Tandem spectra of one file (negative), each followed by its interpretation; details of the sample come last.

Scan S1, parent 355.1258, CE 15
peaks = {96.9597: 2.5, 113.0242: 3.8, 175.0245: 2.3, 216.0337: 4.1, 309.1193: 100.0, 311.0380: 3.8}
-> Mass differences fit CH2O2 to 309.1193. Tentative composition C13H23O11-. Confidence 0.69.

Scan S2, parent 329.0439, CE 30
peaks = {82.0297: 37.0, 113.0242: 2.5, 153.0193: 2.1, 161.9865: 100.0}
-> By mass alone: 82.0297 C4H4NO-. Formula candidates: C13H11F2N2O4S- (score 0.39, explains 100%). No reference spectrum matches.

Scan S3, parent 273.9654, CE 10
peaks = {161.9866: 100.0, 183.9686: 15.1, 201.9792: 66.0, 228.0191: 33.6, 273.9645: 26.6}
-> Likely inorganic or metal-containing ion. Confidence 0.80.

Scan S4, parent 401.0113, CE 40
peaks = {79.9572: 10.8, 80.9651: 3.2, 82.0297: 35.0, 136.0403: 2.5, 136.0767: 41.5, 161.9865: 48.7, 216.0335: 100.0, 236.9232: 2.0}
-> By mass alone: 82.0297 C4H4NO-. Formula candidates: C14H13N2O8S2- (score 0.21, explains 97%). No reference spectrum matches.

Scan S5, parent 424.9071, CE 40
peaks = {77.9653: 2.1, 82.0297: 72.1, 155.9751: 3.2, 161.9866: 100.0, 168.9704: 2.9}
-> Likely inorganic or metal-containing ion. Confidence 0.80.

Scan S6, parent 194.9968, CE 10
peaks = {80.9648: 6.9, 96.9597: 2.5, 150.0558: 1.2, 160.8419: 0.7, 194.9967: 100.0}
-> Likely inorganic or metal-containing ion. Confidence 0.80.

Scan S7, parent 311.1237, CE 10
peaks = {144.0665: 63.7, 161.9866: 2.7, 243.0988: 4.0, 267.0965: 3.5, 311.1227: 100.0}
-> By mass alone: 144.0665 C6H10NO3-. Formula candidates: C14H19N2O6- (score 0.13, explains 71%). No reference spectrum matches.

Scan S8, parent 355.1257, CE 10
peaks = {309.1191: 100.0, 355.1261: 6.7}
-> Mass differences fit CH2O2 to 309.1191. Tentative composition C13H23O11-. Confidence 0.69.

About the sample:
Organism listed for the study: Homo sapiens
Study: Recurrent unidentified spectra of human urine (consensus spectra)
